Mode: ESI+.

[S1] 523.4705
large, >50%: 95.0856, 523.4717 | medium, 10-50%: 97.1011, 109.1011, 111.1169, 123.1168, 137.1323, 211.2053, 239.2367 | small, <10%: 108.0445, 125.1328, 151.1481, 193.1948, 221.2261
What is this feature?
Ion formula probably C33H63O4+. Eluted at 2592 s.
Peak formulas, by exact mass: m/z 95.0856 C7H11+; m/z 97.1011 C7H13+; m/z 109.1011 C8H13+; m/z 111.1169 C8H15+; m/z 123.1168 C9H15+; m/z 125.1328 C9H17+; m/z 137.1323 C10H17+; m/z 151.1481 C11H19+; m/z 193.1948 C14H25+; m/z 211.2053 C14H27O+; m/z 221.2261 C16H29+; m/z 239.2367 C16H31O+; m/z 523.4717 C33H63O4+ (precursor)

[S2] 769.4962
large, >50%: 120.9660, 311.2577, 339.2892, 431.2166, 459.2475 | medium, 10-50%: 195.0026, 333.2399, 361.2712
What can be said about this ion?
Ion formula probably C40H75NaO10P+. Class: Glycerophospholipids. Confidence 0.69. Eluted at 2594 s.
Peak formulas, by exact mass: m/z 195.0026 C3H9NaO6P+; m/z 311.2577 C19H35O3+; m/z 333.2399 C19H34NaO3+; m/z 339.2892 C21H39O3+; m/z 361.2712 C21H38NaO3+; m/z 431.2166 C19H37NaO7P+; m/z 459.2475 C21H41NaO7P+

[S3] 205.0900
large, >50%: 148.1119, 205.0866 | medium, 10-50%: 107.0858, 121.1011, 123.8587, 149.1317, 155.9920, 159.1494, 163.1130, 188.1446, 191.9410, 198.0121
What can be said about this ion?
Formula: undetermined. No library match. Eluted at 2609 s.

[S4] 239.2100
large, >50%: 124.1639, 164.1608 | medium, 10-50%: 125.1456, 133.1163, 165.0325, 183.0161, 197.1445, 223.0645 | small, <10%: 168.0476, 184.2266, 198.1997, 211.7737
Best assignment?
Composition C14H27N2O+; not identified further. A better scan would help confirm this. Some main peaks are unassigned, so the spectrum may be mixed. Eluted at 2618 s.

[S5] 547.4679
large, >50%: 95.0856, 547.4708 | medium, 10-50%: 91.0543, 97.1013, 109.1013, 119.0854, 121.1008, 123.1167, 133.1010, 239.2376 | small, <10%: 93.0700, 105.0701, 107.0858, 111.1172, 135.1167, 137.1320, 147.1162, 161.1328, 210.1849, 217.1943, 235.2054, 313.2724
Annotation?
Ion formula probably C35H63O4+. Eluted at 2622 s.
Peak formulas, by exact mass: m/z 91.0543 C7H7+; m/z 93.0700 C7H9+; m/z 95.0856 C7H11+; m/z 97.1013 C7H13+; m/z 105.0701 C8H9+; m/z 107.0858 C8H11+; m/z 109.1013 C8H13+; m/z 111.1172 C8H15+; m/z 119.0854 C9H11+; m/z 121.1008 C9H13+; m/z 123.1167 C9H15+; m/z 133.1010 C10H13+; m/z 135.1167 C10H15+; m/z 137.1320 C10H17+; m/z 147.1162 C11H15+; m/z 161.1328 C12H17+; m/z 217.1943 C16H25+; m/z 235.2054 C16H27O+; m/z 239.2376 C16H31O+; m/z 313.2724 C19H37O3+; m/z 547.4708 C35H63O4+ (precursor)

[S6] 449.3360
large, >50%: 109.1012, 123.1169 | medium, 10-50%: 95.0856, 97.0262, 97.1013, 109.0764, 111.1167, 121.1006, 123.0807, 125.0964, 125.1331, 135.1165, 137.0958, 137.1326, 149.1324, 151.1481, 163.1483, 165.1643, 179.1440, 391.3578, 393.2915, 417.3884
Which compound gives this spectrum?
Tentative formulas, best first: C26H45N2O4+ (score 0.58, explains 87%). If right, neutral C26H44N2O4, [M+H]+. If C26H45N2O4+: main product ions: 179.1440 C12H19O+, 165.1643 C12H21+, 163.1483 C12H19+, 151.1481 C11H19+, 149.1324 C11H17+, 137.1326 C10H17+, 137.0958 C9H13O+, 135.1165 C10H15+, 125.1331 C9H17+, 125.0964 C8H13O+, 123.1169 C9H15+, 123.0807 C8H11O+, 121.1006 C9H13+, 111.1167 C8H15+, 109.1012 C8H13+, 109.0764 C6H9N2+, 97.1013 C7H13+, 95.0856 C7H11+. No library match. Eluted at 2628 s.

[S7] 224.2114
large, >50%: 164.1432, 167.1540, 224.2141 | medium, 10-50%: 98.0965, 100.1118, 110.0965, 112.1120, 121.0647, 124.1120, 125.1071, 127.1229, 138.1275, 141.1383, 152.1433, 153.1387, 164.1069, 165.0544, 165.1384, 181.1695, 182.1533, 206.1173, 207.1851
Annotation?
C13H26N3+; most likely C13H25N3 as [M+H]+. No structure assigned. A better scan would help confirm this. Confidence 0.79. Eluted at 2632 s.
Peak formulas, by exact mass: m/z 98.0965 C6H12N+ (C7H14N2 lost); m/z 100.1118 C6H14N+ (C7H12N2 lost); m/z 110.0965 C7H12N+ (C6H14N2 lost); m/z 112.1120 C7H14N+ (C6H12N2 lost); m/z 124.1120 C8H14N+ (C5H12N2 lost); m/z 125.1071 C7H13N2+ (C6H13N lost); m/z 127.1229 C7H15N2+ (C6H11N lost); m/z 138.1275 C9H16N+ (C4H10N2 lost); m/z 141.1383 C8H17N2+ (C5H9N lost); m/z 152.1433 C10H18N+ (C3H8N2 lost); m/z 153.1387 C9H17N2+ (C4H9N lost); m/z 164.1432 C11H18N+ (C2H8N2 lost); m/z 165.1384 C10H17N2+ (C3H9N lost); m/z 167.1540 C10H19N2+ (C3H7N lost); m/z 181.1695 C11H21N2+ (C2H5N lost); m/z 207.1851 C13H23N2+ (NH3 lost); m/z 224.2141 C13H26N3+ (precursor)

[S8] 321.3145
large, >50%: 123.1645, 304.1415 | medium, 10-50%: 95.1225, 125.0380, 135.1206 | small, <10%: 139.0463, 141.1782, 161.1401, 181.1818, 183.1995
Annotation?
Composition C22H41O+; not identified further. A better scan would help confirm this. Some main peaks are unassigned, so the spectrum may be mixed. Eluted at 2634 s.

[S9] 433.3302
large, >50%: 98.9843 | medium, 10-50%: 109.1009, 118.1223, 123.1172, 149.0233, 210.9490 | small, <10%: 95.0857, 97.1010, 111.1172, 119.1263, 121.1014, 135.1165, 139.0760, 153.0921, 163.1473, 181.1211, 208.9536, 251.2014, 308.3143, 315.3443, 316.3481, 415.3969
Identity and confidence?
Ion formula probably C27H45O4+. A better scan would help confirm this. Eluted at 2643 s.

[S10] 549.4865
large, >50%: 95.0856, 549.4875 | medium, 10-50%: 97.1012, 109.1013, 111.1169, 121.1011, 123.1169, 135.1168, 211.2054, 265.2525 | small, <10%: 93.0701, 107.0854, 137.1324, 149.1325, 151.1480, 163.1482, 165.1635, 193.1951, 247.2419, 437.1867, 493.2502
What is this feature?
C35H65O4+; most likely C35H66O5 as [M+H-H2O]+. No structure assigned. Class: Glycerolipids. Confidence 0.89. Eluted at 2647 s.
Peak formulas, by exact mass: m/z 93.0701 C7H9+; m/z 95.0856 C7H11+; m/z 97.1012 C7H13+; m/z 107.0854 C8H11+; m/z 109.1013 C8H13+; m/z 111.1169 C8H15+; m/z 121.1011 C9H13+; m/z 123.1169 C9H15+; m/z 135.1168 C10H15+; m/z 137.1324 C10H17+; m/z 149.1325 C11H17+; m/z 151.1480 C11H19+; m/z 163.1482 C12H19+; m/z 165.1635 C12H21+; m/z 193.1951 C14H25+; m/z 211.2054 C14H27O+; m/z 247.2419 C18H31+; m/z 265.2525 C18H33O+; m/z 549.4875 C35H65O4+ (precursor)

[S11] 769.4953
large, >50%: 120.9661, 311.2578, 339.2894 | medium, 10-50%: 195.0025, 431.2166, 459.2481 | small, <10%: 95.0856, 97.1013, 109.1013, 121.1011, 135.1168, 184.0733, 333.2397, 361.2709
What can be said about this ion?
Ion formula probably C40H75NaO10P+. This ion alone may not settle the call. Confidence 0.69. Eluted at 2656 s.
Peak formulas, by exact mass: m/z 95.0856 C7H11+; m/z 97.1013 C7H13+; m/z 109.1013 C8H13+; m/z 121.1011 C9H13+; m/z 135.1168 C10H15+; m/z 195.0025 C3H9NaO6P+; m/z 311.2578 C19H35O3+; m/z 333.2397 C19H34NaO3+; m/z 339.2894 C21H39O3+; m/z 361.2709 C21H38NaO3+

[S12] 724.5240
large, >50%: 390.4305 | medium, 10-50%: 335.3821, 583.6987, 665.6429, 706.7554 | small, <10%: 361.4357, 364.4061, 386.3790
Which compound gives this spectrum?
Composition C41H75NO7P+; not identified further. A better scan would help confirm this. Some main peaks are unassigned, so the spectrum may be mixed. Eluted at 2661 s.

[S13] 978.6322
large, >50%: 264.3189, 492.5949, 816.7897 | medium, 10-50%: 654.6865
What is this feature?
Composition C50H92NO17+; not identified further. A better scan would help confirm this. Some main peaks are unassigned, so the spectrum may be mixed. Eluted at 2666 s.

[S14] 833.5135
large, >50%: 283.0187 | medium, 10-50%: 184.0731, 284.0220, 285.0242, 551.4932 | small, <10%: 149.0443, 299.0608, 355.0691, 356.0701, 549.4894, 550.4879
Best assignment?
Ion formula probably C41H79NaO13P+. Class: Glycerophospholipids. Confidence 0.54. Eluted at 2669 s.
Peak formulas, by exact mass: m/z 149.0443 C5H9O5+; m/z 184.0731 C9H12O4+•; m/z 283.0187 C6H13NaO9P+; m/z 549.4894 C35H65O4+

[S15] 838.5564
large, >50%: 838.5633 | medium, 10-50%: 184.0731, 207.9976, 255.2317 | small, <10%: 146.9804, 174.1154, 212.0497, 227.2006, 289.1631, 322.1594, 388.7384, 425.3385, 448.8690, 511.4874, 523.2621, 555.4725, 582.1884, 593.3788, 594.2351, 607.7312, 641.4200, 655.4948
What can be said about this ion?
Ion formula probably C46H81NO10P+. A better scan would help confirm this. Confidence 0.74. Eluted at 2672 s.
Peak formulas, by exact mass: m/z 146.9804 C3HNO6+•; m/z 184.0731 C5H15NO4P+; m/z 227.2006 C14H27O2+; m/z 255.2317 C16H31O2+; m/z 289.1631 C14H25O6+; m/z 322.1594 C24H20N+; m/z 425.3385 C22H50O5P+; m/z 511.4874 C36H63O+; m/z 593.3788 C30H58O9P+; m/z 641.4200 C35H62O8P+ (C11H19NO2 lost); m/z 838.5633 C46H81NO10P+ (precursor)

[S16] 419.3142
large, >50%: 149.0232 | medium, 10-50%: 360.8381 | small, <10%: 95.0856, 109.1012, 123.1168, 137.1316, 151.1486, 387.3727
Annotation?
C26H43O4+; most likely C26H42O4 as [M+H]+. No structure assigned. Class: Benzene and substituted derivatives. Confidence 0.84. Eluted at 2675 s.
Candidates for C26H42O4 [M+H]+, with the chance of each: Diisononyl phthalate, CC(C)CCCCCCOC(=O)c1ccccc1C(=O)OCCCCCCC(C)C (30%); 2-(16-methylheptadecoxycarbonyl)benzoic acid, CC(C)CCCCCCCCCCCCCCCOC(=O)c1ccccc1C(=O)O (5%); Octyl decyl phthalate, CCCCCCCCCCOC(=O)c1ccccc1C(=O)OCCCCCCCC (3%); none of these (62%)
Peak formulas, by exact mass: m/z 95.0856 C7H11+; m/z 109.1012 C8H13+; m/z 123.1168 C9H15+; m/z 137.1316 C10H17+; m/z 149.0232 C8H5O3+; m/z 151.1486 C11H19+

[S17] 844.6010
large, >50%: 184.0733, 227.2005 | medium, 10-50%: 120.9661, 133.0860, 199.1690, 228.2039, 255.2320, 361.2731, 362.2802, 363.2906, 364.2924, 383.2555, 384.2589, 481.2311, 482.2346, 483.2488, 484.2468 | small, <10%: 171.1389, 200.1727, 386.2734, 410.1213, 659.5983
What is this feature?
A weak lead: PS 40:2, C46H86NO10P, [M+H]+. Confidence 0.58. Eluted at 2685 s.
Peak formulas, by exact mass: m/z 171.1389 C10H19O2+; m/z 184.0733 C5H15NO4P+; m/z 199.1690 C12H23O2+; m/z 227.2005 C14H27O2+; m/z 255.2320 C16H31O2+; m/z 361.2731 C23H37O3+; m/z 362.2802 C19H41NO3P+; m/z 363.2906 C23H39O3+; m/z 383.2555 C18H40O6P+; m/z 659.5983 C43H79O4+ (C3H8NO6P lost)

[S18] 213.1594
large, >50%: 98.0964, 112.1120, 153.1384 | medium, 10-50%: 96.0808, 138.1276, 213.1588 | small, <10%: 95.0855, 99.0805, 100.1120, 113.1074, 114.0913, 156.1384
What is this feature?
C11H21N2O2+; most likely C11H20N2O2 as [M+H]+. No structure assigned. Confidence 0.90. Eluted at 2701 s.
Peak formulas, by exact mass: m/z 95.0855 C7H11+ (C4H10N2O2 lost); m/z 96.0808 C6H10N+ (C5H11NO2 lost); m/z 98.0964 C6H12N+ (C5H9NO2 lost); m/z 99.0805 C6H11O+ (C5H10N2O lost); m/z 100.1120 C6H14N+ (C5H7NO2 lost); m/z 112.1120 C7H14N+ (C4H7NO2 lost); m/z 113.1074 C6H13N2+ (C5H8O2 lost); m/z 114.0913 C6H12NO+ (C5H9NO lost); m/z 138.1276 C9H16N+ (C2H5NO2 lost); m/z 153.1384 C9H17N2+ (C2H4O2 lost); m/z 156.1384 C9H18NO+ (C2H3NO lost); m/z 213.1588 C11H21N2O2+ (precursor)

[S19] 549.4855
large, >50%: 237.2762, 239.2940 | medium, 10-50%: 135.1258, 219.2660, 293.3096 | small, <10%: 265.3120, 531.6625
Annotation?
Composition C35H65O4+; not identified further. A better scan would help confirm this. Eluted at 2708 s.

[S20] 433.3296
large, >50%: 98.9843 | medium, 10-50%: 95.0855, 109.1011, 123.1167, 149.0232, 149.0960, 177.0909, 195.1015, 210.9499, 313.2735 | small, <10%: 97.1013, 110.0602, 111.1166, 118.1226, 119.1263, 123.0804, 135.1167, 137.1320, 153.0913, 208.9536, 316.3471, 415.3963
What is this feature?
Ion formula probably C27H45O4+. A better scan would help confirm this. Confidence 0.79. Eluted at 2709 s.
Peak formulas, by exact mass: m/z 95.0855 C7H11+; m/z 97.1013 C7H13+; m/z 109.1011 C8H13+; m/z 111.1166 C8H15+; m/z 123.0804 C8H11O+; m/z 123.1167 C9H15+; m/z 135.1167 C10H15+; m/z 137.1320 C10H17+; m/z 149.0232 C8H5O3+; m/z 149.0960 C10H13O+; m/z 153.0913 C9H13O2+; m/z 177.0909 C11H13O2+; m/z 195.1015 C11H15O3+; m/z 313.2735 C19H37O3+ (C8H8O lost)

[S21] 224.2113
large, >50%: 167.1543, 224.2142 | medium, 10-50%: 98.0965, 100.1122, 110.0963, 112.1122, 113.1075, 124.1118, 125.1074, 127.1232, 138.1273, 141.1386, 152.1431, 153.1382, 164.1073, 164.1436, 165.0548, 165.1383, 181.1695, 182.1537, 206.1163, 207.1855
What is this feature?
Ion formula probably C13H26N3+. The call may need more than this one scan. Confidence 0.79. Eluted at 2710 s.
Peak formulas, by exact mass: m/z 98.0965 C6H12N+ (C7H14N2 lost); m/z 100.1122 C6H14N+ (C7H12N2 lost); m/z 110.0963 C7H12N+ (C6H14N2 lost); m/z 112.1122 C7H14N+ (C6H12N2 lost); m/z 113.1075 C6H13N2+ (C7H13N lost); m/z 124.1118 C8H14N+ (C5H12N2 lost); m/z 125.1074 C7H13N2+ (C6H13N lost); m/z 127.1232 C7H15N2+ (C6H11N lost); m/z 138.1273 C9H16N+ (C4H10N2 lost); m/z 141.1386 C8H17N2+ (C5H9N lost); m/z 152.1431 C10H18N+ (C3H8N2 lost); m/z 153.1382 C9H17N2+ (C4H9N lost); m/z 164.1436 C11H18N+ (C2H8N2 lost); m/z 165.1383 C10H17N2+ (C3H9N lost); m/z 167.1543 C10H19N2+ (C3H7N lost); m/z 181.1695 C11H21N2+ (C2H5N lost); m/z 207.1855 C13H23N2+ (NH3 lost); m/z 224.2142 C13H26N3+ (precursor)

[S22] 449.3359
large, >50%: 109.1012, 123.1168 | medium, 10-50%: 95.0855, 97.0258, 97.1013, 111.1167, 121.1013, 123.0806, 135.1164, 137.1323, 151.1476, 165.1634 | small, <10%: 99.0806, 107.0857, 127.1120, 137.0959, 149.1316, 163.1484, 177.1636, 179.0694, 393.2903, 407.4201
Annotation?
Tentative formulas, best first: C26H45N2O4+ (score 0.71, explains 92%). If right, neutral C26H44N2O4, [M+H]+. If C26H45N2O4+: main product ions: 179.0694 C10H11O3+, 177.1636 C13H21+, 165.1634 C12H21+, 163.1484 C12H19+, 151.1476 C11H19+, 149.1316 C11H17+, 137.1323 C10H17+, 137.0959 C9H13O+, 135.1164 C10H15+, 127.1120 C8H15O+, 123.1168 C9H15+, 123.0806 C8H11O+, 121.1013 C9H13+, 111.1167 C8H15+, 109.1012 C8H13+, 107.0857 C8H11+, 99.0806 C6H11O+, 97.1013 C7H13+, 95.0855 C7H11+. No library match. Eluted at 2710 s.

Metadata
Organism or sample type: Homo sapiens
Mass spectrometer: LTQ Orbitrap Velos
Time: 12 h
Method: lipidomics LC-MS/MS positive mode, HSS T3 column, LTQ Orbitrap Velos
Treatment: icMERS-CoV infection
Material: primary human airway epithelial cells
Title: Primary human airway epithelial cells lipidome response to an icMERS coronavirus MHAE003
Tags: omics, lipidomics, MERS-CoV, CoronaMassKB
